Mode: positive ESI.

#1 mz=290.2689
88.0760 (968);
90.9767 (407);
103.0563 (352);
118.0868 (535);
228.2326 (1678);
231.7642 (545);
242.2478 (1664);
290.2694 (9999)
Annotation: Tentative composition C16H36NO3+. Confidence 0.87. Observed at 131 s.
Fragment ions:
  88.0760: C4H10NO+
  118.0868: C5H12NO2+
  228.2326: C14H30NO+
  242.2478: C15H32NO+
  290.2694: precursor
Candidates, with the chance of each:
  N,N-bis(2-hydroxyethyl)dodecan-1-amine oxide, CCCCCCCCCCCC[N+]([O-])(CCO)CCO as [M+H]+ 8%
  3-[2-hydroxydodecyl(methyl)amino]propane-1,2-diol, CCCCCCCCCCC(O)CN(C)CC(O)CO as [M+H]+ 5%
  decyl-tris(2-hydroxyethyl)azanium, CCCCCCCCCC[N+](CCO)(CCO)CCO as [M]+ 4%
  something else 83%

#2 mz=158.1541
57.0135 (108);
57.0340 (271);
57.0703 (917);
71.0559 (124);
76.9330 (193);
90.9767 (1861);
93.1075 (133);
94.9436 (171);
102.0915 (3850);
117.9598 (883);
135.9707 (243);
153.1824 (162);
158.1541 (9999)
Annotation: Likely formula C9H19NO ([M+H]+, ion C9H20NO+). Confidence 0.77. Observed at 132 s.
Fragment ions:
  57.0340: C3H5O+
  57.0703: C4H9+
  102.0915: C5H12NO+
  158.1541: precursor

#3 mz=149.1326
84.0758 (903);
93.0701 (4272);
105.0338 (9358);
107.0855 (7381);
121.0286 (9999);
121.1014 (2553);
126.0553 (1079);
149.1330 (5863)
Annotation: Composition C11H17+; not identified further. Observed at 136 s.

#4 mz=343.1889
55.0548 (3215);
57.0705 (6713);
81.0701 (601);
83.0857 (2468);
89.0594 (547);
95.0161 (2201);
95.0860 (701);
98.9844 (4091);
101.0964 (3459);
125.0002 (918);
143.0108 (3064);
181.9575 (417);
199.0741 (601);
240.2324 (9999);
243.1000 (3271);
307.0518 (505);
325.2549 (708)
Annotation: Tentative composition C14H32O7P+. Confidence 0.54. Observed at 137 s.
Fragment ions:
  55.0548: C4H7+
  57.0705: C4H9+
  81.0701: C6H9+
  83.0857: C6H11+
  89.0594: C4H9O2+
  95.0860: C7H11+
  98.9844: H4O4P+
  101.0964: C6H13O+
  125.0002: C2H6O4P+
  143.0108: C2H8O5P+
  199.0741: C6H16O5P+
  243.1000: C8H20O6P+
Candidates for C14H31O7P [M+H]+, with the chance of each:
  bis(2-butoxyethyl) 2-hydroxyethyl phosphate, CCCCOCCOP(=O)(OCCO)OCCOCCCC 27%
  something else 73%

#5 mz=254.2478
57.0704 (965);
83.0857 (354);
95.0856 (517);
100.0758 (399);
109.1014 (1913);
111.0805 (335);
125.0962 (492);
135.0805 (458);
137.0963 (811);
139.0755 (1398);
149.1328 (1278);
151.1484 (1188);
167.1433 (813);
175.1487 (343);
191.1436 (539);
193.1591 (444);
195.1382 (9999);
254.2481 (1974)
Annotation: Tentative composition C16H32NO+. This ion alone may not settle the call. Some main peaks are unassigned, so the spectrum may be mixed. Observed at 138 s.

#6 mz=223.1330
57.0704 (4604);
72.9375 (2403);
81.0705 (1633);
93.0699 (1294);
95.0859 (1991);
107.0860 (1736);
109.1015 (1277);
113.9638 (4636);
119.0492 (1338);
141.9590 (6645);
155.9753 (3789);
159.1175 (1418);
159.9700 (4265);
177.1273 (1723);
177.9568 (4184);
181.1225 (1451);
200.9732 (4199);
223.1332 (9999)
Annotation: Tentative composition C13H19O3+. The call may need more than this one scan. Observed at 138 s.

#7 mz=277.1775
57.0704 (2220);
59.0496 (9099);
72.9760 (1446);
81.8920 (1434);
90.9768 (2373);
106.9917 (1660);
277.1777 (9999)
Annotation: Tentative composition C15H26NaO3+. This ion alone may not settle the call. Confidence 0.62. Observed at 144 s.
Fragment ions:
  57.0704: C4H9+
  59.0496: C3H7O+
  277.1777: precursor

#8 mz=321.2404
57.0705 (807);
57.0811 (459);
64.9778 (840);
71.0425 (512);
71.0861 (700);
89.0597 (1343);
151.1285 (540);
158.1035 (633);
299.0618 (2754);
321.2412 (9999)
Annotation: Composition C18H34NaO3+; not identified further. This ion alone may not settle the call. Observed at 148 s.

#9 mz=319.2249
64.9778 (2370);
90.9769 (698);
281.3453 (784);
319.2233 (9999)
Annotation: Composition C18H32NaO3+; not identified further. This ion alone may not settle the call. Observed at 150 s.

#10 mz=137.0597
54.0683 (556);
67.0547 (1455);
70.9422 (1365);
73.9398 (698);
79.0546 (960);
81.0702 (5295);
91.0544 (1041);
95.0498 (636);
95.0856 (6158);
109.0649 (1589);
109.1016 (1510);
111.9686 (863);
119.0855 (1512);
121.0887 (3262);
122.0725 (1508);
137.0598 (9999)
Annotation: Composition C8H9O2+; not identified further. Observed at 152 s.

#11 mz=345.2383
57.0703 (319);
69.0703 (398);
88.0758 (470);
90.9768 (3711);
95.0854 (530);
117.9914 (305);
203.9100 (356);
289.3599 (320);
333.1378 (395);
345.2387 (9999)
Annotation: No confident formula. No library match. Observed at 156 s.

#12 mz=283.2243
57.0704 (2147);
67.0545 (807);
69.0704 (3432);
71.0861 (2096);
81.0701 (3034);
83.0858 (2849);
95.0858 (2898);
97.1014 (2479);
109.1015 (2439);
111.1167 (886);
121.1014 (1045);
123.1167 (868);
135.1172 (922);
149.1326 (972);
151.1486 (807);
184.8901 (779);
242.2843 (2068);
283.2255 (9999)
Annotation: No confident formula. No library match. Observed at 157 s.

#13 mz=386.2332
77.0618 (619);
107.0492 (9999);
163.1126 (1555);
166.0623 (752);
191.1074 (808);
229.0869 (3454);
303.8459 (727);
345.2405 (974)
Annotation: Likely formula C23H28O4 ([M+NH4]+, ion C23H32NO4+). Confidence 0.87. Observed at 158 s.
Fragment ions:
  107.0492: C7H7O+
  163.1126: C11H15O+
  191.1074: C12H15O2+
  229.0869: C14H13O3+
Candidates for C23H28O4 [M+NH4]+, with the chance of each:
  CC(C)(C)c1cc(C=O)cc(Cc2cc(C=O)cc(C(C)(C)C)c2O)c1O 12%
  CC(C)(C)c1cc(Cc2ccc(OC=O)c(C(C)(C)C)c2)ccc1OC=O (in silico) 3%
  something else 85%

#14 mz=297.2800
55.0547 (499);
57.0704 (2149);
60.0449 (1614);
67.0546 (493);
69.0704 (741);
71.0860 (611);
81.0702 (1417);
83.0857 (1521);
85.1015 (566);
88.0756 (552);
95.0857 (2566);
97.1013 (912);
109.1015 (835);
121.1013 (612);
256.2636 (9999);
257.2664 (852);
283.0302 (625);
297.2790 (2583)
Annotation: Composition C19H37O2+; not identified further. Some main peaks are unassigned, so the spectrum may be mixed. Observed at 164 s.

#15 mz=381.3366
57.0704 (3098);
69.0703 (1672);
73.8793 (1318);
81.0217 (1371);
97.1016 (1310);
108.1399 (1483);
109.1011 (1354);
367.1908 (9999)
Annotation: Tentative composition C24H45O3+. Some main peaks are unassigned, so the spectrum may be mixed. Observed at 165 s.

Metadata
MS platform: Q Exactive
Study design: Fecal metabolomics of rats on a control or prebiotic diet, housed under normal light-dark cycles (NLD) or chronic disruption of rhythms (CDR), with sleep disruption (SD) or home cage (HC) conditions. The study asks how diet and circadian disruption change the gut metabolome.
Run details: run type: blank
Dataset: ONR Primary - Rat - fecal
MassIVE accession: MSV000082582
